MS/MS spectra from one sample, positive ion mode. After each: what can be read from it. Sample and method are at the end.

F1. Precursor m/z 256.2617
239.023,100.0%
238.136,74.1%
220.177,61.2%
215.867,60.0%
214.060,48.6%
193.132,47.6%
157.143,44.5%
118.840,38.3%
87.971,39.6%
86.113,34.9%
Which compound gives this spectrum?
Tentative composition C16H34NO+. This scan alone may not settle the call. Much of the strong signal is not assigned to this ion. Retention 0.1 min.

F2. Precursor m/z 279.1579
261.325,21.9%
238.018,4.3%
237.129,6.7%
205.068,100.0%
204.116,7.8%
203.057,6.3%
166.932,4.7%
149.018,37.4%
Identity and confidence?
Ion formula C16H23O4+; adduct and structure open. This scan alone may not settle the call. Much of the strong signal is not assigned to this ion. Retention 0.2 min.

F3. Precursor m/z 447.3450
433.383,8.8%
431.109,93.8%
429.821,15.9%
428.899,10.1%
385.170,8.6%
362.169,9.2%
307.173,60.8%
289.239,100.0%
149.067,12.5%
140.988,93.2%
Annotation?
Ion formula C28H47O4+; adduct and structure open. This scan alone may not settle the call. Much of the strong signal is not assigned to this ion. Retention 0.3 min.

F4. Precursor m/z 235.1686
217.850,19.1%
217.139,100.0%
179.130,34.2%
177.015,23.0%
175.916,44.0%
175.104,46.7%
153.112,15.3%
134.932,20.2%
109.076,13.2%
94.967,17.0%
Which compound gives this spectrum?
Formula: undetermined. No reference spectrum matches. Retention 0.3 min.

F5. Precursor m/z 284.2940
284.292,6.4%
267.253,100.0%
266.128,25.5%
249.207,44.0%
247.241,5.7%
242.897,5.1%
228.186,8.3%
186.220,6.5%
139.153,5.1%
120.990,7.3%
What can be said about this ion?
Tentative composition C18H38NO+. Retention 0.3 min.

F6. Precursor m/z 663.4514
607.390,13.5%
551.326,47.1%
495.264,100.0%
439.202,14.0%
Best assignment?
[M+H]+ of C42H63O4P; probably Tris(2,4-di-tert-butylphenyl)phosphate, CC(C)(C)c1ccc(OP(=O)(Oc2ccc(C(C)(C)C)cc2C(C)(C)C)Oc2ccc(C(C)(C)C)cc2C(C)(C)C)c(C(C)(C)C)c1 or a near isomer. Likely class: Organic phosphoric acids and derivatives. Estimated probability 0.75. Retention 0.3 min.
Chance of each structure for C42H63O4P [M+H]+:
- 40% Tris(2,4-di-tert-butylphenyl)phosphate, CC(C)(C)c1ccc(OP(=O)(Oc2ccc(C(C)(C)C)cc2C(C)(C)C)Oc2ccc(C(C)(C)C)cc2C(C)(C)C)c(C(C)(C)C)c1
- 4% tris(3,5-ditert-butylphenyl) phosphate, CC(C)(C)c1cc(OP(=O)(Oc2cc(C(C)(C)C)cc(C(C)(C)C)c2)Oc2cc(C(C)(C)C)cc(C(C)(C)C)c2)cc(C(C)(C)C)c1
- 56% something else
Fragment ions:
- 607.390 = C38H56O4P+
- 551.326 = C34H48O4P+
- 495.264 = C30H40O4P+
- 439.202 = C26H32O4P+

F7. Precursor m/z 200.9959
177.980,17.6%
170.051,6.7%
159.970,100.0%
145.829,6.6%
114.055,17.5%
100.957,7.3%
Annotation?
Likely inorganic or metal-containing ion. Estimated probability 0.80. Retention 0.4 min.

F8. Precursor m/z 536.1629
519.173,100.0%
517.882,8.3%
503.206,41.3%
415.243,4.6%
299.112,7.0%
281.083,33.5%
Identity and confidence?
Likely siloxane background ion. This scan alone may not settle the call. Estimated probability 0.93. Retention 0.4 min.

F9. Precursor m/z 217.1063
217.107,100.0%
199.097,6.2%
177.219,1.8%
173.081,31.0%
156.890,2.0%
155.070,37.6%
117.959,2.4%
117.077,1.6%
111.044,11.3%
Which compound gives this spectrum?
Tentative composition C10H17O5+. The call may need more than this one scan. Estimated probability 0.68. Retention 0.4 min.
Chance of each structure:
- 9% bis(2-hydroxyethyl) hexanedioate, O=C(CCCCC(=O)OCCO)OCCO as [M+H-H2O]+
- 9% Lactone G (AA-DEG), O=C1CCCCC(=O)OCCOCCO1 as [M+H]+
- 6% 6-[2-(2-hydroxyethoxy)ethoxy]-6-oxohexanoic acid, O=C(O)CCCCC(=O)OCCOCCO as [M+H-H2O]+
- 76% something else
Fragment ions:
- 217.107 = C10H17O5+ precursor
- 199.097 = C10H15O4+
- 173.081 = C8H13O4+
- 155.070 = C8H11O3+
- 111.044 = C6H7O2+

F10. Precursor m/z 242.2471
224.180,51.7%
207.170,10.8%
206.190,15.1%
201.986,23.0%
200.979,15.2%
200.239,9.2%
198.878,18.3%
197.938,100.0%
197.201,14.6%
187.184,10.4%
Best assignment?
Tentative composition C15H32NO+. This scan alone may not settle the call. Much of the strong signal is not assigned to this ion. Retention 0.6 min.

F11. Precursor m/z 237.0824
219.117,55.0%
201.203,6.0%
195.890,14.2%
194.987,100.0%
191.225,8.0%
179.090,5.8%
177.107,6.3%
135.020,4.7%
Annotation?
Probably not a sample metabolite as such: calcium adduct ion, CaC8H21O3S+. This scan alone may not settle the call. Estimated probability 0.91. Retention 0.6 min.

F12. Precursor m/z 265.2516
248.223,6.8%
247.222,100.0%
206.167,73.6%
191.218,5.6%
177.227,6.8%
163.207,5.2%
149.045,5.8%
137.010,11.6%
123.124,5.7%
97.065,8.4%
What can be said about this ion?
Ion formula C18H33O+; adduct and structure open. This scan alone may not settle the call. Much of the strong signal is not assigned to this ion. Retention 0.7 min.

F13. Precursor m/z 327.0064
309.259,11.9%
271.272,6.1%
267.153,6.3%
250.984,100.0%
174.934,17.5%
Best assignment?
Tentative composition C9H19Cl3O4P+. This scan alone may not settle the call. Much of the strong signal is not assigned to this ion. Retention 0.7 min.

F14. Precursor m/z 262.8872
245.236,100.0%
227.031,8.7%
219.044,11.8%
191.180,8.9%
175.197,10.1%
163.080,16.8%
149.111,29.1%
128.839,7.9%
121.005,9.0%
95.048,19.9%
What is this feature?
Likely inorganic or metal-containing ion. This scan alone may not settle the call. Estimated probability 0.72. Retention 0.7 min.

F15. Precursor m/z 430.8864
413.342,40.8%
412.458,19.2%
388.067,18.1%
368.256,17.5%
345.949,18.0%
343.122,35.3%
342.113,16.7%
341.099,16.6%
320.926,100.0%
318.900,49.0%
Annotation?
Likely inorganic or metal-containing ion. This scan alone may not settle the call. Estimated probability 0.78. Retention 0.8 min.

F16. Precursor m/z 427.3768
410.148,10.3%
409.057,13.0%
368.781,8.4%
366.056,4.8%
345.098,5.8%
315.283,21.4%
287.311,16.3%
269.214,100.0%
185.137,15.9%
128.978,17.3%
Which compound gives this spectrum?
Tentative composition C26H51O4+. This scan alone may not settle the call. Retention 0.8 min.

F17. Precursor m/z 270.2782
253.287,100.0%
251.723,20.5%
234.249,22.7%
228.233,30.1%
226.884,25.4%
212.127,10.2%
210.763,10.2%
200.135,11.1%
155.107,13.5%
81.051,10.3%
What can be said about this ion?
Tentative composition C17H36NO+. This scan alone may not settle the call. Much of the strong signal is not assigned to this ion. Retention 0.8 min.

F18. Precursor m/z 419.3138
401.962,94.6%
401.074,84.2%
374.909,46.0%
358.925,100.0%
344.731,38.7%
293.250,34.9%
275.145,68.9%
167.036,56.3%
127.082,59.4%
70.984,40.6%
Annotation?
Tentative composition C26H43O4+. Much of the strong signal is not assigned to this ion. Retention 0.8 min.

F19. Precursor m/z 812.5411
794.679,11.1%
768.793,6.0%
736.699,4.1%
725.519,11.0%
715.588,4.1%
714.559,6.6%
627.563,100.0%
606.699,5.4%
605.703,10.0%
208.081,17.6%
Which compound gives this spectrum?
Probably PS 38:4, C44H78NO10P, as [M+H]+. This scan alone may not settle the call. Estimated probability 0.70. Retention 0.9 min.
Fragment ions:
- 208.081 = C7H14NO6+

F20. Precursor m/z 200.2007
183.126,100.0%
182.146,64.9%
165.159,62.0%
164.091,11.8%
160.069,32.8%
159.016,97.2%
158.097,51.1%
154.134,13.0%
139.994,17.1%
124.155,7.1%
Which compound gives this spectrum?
Tentative composition C12H26NO+. This scan alone may not settle the call. Much of the strong signal is not assigned to this ion. Retention 1.0 min.

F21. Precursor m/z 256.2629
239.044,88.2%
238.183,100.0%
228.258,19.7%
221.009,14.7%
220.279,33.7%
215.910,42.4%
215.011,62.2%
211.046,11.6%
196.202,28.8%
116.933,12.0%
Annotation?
Tentative composition C16H34NO+. This scan alone may not settle the call. Much of the strong signal is not assigned to this ion. Retention 1.1 min.

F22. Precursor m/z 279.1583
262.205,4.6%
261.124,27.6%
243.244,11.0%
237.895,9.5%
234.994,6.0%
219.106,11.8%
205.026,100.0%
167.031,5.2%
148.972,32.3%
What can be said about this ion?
Ion formula C16H23O4+; adduct and structure open. This scan alone may not settle the call. Much of the strong signal is not assigned to this ion. Retention 1.2 min.

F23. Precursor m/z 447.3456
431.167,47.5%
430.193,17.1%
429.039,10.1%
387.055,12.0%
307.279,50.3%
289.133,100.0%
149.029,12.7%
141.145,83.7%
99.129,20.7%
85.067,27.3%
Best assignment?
Tentative composition C28H47O4+. This scan alone may not settle the call. Much of the strong signal is not assigned to this ion. Retention 1.2 min.

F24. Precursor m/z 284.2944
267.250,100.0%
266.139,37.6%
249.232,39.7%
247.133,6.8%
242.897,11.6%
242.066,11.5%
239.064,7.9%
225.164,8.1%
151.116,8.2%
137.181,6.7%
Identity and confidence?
Tentative composition C18H38NO+. This scan alone may not settle the call. Much of the strong signal is not assigned to this ion. Retention 1.2 min.

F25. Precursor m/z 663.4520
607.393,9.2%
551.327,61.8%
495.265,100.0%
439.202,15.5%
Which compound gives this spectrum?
[M+H]+ of C42H63O4P; probably Tris(2,4-di-tert-butylphenyl)phosphate, CC(C)(C)c1ccc(OP(=O)(Oc2ccc(C(C)(C)C)cc2C(C)(C)C)Oc2ccc(C(C)(C)C)cc2C(C)(C)C)c(C(C)(C)C)c1 or a near isomer. Likely class: Organic phosphoric acids and derivatives. Estimated probability 0.74. Retention 1.4 min.
Chance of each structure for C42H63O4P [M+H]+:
- 39% Tris(2,4-di-tert-butylphenyl)phosphate, CC(C)(C)c1ccc(OP(=O)(Oc2ccc(C(C)(C)C)cc2C(C)(C)C)Oc2ccc(C(C)(C)C)cc2C(C)(C)C)c(C(C)(C)C)c1
- 4% tris(3,5-ditert-butylphenyl) phosphate, CC(C)(C)c1cc(OP(=O)(Oc2cc(C(C)(C)C)cc(C(C)(C)C)c2)Oc2cc(C(C)(C)C)cc(C(C)(C)C)c2)cc(C(C)(C)C)c1
- 57% something else
Fragment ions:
- 607.393 = C38H56O4P+
- 551.327 = C34H48O4P+
- 495.265 = C30H40O4P+
- 439.202 = C26H32O4P+

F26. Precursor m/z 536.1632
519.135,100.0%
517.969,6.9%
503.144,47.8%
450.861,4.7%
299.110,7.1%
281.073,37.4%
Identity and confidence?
Likely siloxane background ion. This scan alone may not settle the call. Estimated probability 0.93. Retention 1.4 min.

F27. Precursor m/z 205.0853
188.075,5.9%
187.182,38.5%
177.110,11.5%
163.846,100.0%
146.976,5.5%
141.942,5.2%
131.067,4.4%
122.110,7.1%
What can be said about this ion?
Likely inorganic or metal-containing ion. This scan alone may not settle the call. Estimated probability 0.78. Retention 1.4 min.

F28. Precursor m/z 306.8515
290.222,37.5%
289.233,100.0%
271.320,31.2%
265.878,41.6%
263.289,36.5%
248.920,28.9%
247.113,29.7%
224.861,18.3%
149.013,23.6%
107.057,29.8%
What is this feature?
Likely inorganic or metal-containing ion. This scan alone may not settle the call. Estimated probability 0.73. Retention 1.4 min.

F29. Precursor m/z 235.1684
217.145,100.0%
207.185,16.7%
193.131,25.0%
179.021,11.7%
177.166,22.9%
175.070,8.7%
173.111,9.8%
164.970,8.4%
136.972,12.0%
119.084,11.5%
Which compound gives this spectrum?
Tentative composition C15H23O2+. This scan alone may not settle the call. Much of the strong signal is not assigned to this ion. Retention 1.4 min.

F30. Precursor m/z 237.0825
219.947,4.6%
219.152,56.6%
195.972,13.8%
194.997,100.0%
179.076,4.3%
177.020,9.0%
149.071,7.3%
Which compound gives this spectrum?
Probably not a sample metabolite as such: calcium adduct ion, CaC8H21O3S+. This scan alone may not settle the call. Estimated probability 0.91. Retention 1.5 min.

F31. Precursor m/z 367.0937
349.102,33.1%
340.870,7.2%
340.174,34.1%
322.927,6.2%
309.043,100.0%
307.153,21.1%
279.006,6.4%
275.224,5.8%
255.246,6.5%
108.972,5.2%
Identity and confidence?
Tentative composition C19H16ClN4O2+. Estimated probability 0.66. Retention 1.5 min.
Fragment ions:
- 309.043 = C17H10ClN2O2+

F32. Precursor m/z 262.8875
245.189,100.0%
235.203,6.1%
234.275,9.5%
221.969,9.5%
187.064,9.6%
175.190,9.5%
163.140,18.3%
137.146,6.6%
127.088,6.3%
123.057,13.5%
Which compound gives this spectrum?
Likely inorganic or metal-containing ion. This scan alone may not settle the call. Estimated probability 0.78. Retention 1.8 min.

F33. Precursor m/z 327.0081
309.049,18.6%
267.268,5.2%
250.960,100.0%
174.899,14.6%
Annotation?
Tentative composition C9H19Cl3O4P+. This scan alone may not settle the call. Much of the strong signal is not assigned to this ion. Retention 1.8 min.

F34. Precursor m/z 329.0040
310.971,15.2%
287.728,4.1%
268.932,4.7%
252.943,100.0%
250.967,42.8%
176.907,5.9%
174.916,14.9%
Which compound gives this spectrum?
Likely inorganic or metal-containing ion. Estimated probability 0.65. Retention 1.8 min.

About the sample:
Organism: Homo sapiens
MS platform: LTQ Orbitrap Velos
Run details: material: Calu-3 2B4 cells; method: lipidomics, positive mode; treatment: MERS-CoV delta16 mutant infection; time: 12 hours
Project: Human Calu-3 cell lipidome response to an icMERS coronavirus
